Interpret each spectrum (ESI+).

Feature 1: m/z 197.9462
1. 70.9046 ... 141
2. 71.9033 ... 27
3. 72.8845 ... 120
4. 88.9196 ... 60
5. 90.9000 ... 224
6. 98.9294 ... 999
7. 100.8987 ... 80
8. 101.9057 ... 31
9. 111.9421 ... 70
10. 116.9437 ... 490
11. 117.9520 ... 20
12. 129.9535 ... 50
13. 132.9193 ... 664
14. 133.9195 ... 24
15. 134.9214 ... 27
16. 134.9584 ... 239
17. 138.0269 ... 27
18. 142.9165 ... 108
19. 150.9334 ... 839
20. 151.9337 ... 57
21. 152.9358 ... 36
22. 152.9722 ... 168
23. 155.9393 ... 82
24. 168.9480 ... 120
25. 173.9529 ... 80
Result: Reads as inorganic or metal-containing ion. Elutes at 1.0 min.

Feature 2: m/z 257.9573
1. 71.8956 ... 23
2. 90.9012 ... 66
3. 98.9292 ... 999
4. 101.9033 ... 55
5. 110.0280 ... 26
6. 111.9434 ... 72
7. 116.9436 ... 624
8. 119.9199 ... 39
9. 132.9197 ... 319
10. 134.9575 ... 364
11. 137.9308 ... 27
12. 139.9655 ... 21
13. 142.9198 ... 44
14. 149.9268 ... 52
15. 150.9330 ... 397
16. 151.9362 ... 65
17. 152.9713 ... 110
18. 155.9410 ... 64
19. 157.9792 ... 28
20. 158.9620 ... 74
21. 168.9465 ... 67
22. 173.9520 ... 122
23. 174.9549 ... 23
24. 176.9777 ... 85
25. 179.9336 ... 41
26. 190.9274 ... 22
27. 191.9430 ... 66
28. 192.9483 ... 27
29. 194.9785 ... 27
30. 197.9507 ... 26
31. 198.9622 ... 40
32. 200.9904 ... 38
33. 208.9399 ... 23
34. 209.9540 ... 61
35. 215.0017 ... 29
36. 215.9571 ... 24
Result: Reads as inorganic or metal-containing ion. Elutes at 2.2 min.

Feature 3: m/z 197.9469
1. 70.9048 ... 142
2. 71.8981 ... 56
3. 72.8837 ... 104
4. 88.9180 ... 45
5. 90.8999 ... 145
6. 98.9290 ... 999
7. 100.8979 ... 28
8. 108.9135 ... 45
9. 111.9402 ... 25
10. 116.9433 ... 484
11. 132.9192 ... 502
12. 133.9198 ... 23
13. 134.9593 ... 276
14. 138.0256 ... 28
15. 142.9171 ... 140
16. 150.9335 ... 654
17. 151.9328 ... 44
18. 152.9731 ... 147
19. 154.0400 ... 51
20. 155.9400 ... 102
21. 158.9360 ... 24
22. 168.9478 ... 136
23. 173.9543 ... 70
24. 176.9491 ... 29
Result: Reads as inorganic or metal-containing ion. Elutes at 2.4 min.

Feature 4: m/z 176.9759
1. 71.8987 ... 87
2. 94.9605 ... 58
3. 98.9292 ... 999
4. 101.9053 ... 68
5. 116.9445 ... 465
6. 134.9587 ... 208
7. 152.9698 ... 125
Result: Reads as inorganic or metal-containing ion. Elutes at 3.1 min.

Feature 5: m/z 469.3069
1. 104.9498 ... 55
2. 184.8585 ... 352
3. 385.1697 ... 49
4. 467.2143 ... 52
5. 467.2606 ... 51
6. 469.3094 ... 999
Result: Ion formula probably C28H41N2O4+. Elutes at 6.0 min.

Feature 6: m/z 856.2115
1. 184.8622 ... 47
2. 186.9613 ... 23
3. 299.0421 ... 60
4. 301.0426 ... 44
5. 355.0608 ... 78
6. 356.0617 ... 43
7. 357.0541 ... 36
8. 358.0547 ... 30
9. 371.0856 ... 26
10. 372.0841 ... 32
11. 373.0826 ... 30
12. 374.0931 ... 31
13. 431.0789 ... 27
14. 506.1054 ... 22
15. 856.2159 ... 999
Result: Ion formula probably C42H40NaO18+. What was isolated is the M+1 isotope of that ion. Elutes at 7.6 min.

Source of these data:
MS platform: impact HD
Run type: blank
Project: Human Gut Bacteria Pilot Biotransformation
